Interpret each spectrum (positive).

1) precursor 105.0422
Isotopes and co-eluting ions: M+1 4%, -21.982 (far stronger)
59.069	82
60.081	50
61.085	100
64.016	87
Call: Ion formula C4H6N2Na+; adduct and structure open. This ion alone may not settle the call. tR 20.6 min. CE 53.

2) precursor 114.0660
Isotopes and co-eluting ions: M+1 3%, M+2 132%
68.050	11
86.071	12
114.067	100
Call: Neutral losses: CO to 86.071. C4H8N3O+; most likely C4H7N3O as [M+H]+. No structure assigned. This scan alone may not settle the call. (p = 0.74). tR 20.6 min. CE 53.
Structure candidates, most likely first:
Creatinine, CN1CC(=O)NC1=N as [M+H]+: 0.25
Creatine, CN(CC(=O)O)C(=N)N as [M+H-H2O]+: 0.05
(4-methyltriazol-4-yl)methanol, CC1(CO)C=NN=N1 as [M+H]+: 0.03
something else: 0.67

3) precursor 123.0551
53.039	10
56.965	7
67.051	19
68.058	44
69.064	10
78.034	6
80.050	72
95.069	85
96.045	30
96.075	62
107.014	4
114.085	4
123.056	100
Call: Neutral losses: HCN to 96.045, HNCO to 80.050. Fragments: 96.045 C5H6NO+, 80.050 C5H6N+, 78.034 C5H4N+, 53.039 C4H5+. Ion formula C6H7N2O+; adduct and structure open. The spectrum may be mixed. tR 20.6 min. CE 53.

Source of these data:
Organism: Rattus norvegicus
Instrument: Thermo Q Exactive Orbitrap
Preparation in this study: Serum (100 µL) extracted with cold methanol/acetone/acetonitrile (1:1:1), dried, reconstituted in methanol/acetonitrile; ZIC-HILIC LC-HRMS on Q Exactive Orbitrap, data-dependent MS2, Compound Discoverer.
Run details: health: control (group housed); material: serum; treatment: vehicle (saline); time: 3 weeks treatment; group: Control
Dataset: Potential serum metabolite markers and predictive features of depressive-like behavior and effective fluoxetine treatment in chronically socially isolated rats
